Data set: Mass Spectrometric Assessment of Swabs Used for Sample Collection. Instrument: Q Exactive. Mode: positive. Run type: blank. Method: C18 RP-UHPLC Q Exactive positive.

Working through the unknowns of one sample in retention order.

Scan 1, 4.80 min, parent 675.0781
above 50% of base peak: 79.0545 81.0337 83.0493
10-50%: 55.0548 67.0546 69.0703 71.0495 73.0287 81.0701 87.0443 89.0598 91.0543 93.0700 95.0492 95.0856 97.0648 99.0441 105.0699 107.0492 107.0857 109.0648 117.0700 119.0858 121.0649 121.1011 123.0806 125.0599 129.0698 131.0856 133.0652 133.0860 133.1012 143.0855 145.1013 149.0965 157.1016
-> Fragments with one fitting formula: 157.1016 C12H13+, 149.0965 C10H13O+, 145.1013 C11H13+, 143.0855 C11H11+, 131.0856 C10H11+, 129.0698 C10H9+, 125.0599 C7H9O2+, 123.0806 C8H11O+, 121.1011 C9H13+, 121.0649 C8H9O+, 119.0858 C9H11+, 117.0700 C9H9+, 109.0648 C7H9O+, 107.0857 C8H11+, 107.0492 C7H7O+, 105.0699 C8H9+, 99.0441 C5H7O2+, 97.0648 C6H9O+, 95.0856 C7H11+, 95.0492 C6H7O+, 93.0700 C7H9+, 91.0543 C7H7+, 89.0598 C4H9O2+, 87.0443 C4H7O2+, 83.0493 C5H7O+, 81.0701 C6H9+, 81.0337 C5H5O+, 79.0545 C6H7+, 73.0287 C3H5O2+, 71.0495 C4H7O+, 69.0703 C5H9+, 67.0546 C5H7+, 55.0548 C4H7+. Candidate ion formulas, none certain: C24H23N2O21+ (100% of fragment height).

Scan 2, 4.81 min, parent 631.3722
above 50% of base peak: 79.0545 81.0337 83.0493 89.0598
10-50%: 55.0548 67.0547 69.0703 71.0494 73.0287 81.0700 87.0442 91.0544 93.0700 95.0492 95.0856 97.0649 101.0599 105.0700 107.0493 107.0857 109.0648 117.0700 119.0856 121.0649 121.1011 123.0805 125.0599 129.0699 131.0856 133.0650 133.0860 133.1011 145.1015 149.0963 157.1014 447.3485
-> Fragments with one fitting formula: 157.1014 C12H13+, 149.0963 C10H13O+, 145.1015 C11H13+, 131.0856 C10H11+, 129.0699 C10H9+, 125.0599 C7H9O2+, 123.0805 C8H11O+, 121.1011 C9H13+, 121.0649 C8H9O+, 119.0856 C9H11+, 117.0700 C9H9+, 109.0648 C7H9O+, 107.0857 C8H11+, 107.0493 C7H7O+, 105.0700 C8H9+, 101.0599 C5H9O2+, 97.0649 C6H9O+, 95.0856 C7H11+, 95.0492 C6H7O+, 93.0700 C7H9+, 91.0544 C7H7+, 89.0598 C4H9O2+, 87.0442 C4H7O2+, 83.0493 C5H7O+, 81.0700 C6H9+, 81.0337 C5H5O+, 79.0545 C6H7+, 73.0287 C3H5O2+, 71.0494 C4H7O+, 69.0703 C5H9+, 67.0547 C5H7+, 55.0548 C4H7+.

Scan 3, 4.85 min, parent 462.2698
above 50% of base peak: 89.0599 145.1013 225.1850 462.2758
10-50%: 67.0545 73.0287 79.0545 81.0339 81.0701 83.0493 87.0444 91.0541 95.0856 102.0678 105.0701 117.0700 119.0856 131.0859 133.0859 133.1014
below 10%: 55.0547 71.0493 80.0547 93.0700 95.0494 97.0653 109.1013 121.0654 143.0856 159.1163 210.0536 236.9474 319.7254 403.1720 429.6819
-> Candidate ion formulas, none certain: C22H40NO9+ (100% of fragment height). Under C22H40NO9+: main product ions: 225.1850 C14H25O2+, 159.1163 C12H15+, 145.1013 C11H13+, 143.0856 C11H11+, 131.0859 C10H11+, 121.0654 C8H9O+, 119.0856 C9H11+, 117.0700 C9H9+, 109.1013 C8H13+, 105.0701 C8H9+, 97.0653 C6H9O+, 95.0856 C7H11+, 95.0494 C6H7O+, 93.0700 C7H9+, 91.0541 C7H7+, 89.0599 C4H9O2+, 87.0444 C4H7O2+, 83.0493 C5H7O+, 81.0701 C6H9+, 81.0339 C5H5O+, 79.0545 C6H7+, 73.0287 C3H5O2+, 71.0493 C4H7O+, 67.0545 C5H7+, 55.0547 C4H7+.
